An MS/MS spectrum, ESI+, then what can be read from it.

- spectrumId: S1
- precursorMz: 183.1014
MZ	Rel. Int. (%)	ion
59.0498	55.2	C3H7O+ (loss of C7H8O2)
71.0133	45.2	C3H3O2+ (loss of C7H12O)
79.0547	68.4	C6H7+ (loss of C4H8O3)
95.0857	32.8	C7H11+ (loss of C3H4O3)
97.0648	28.7	C6H9O+ (loss of C4H6O2)
125.0599	100.0	C7H9O2+ (loss of C3H6O)
141.0912	22.2	C8H13O2+ (loss of C2H2O)
Result: Best ion formula, uncertain: C10H15O3+.
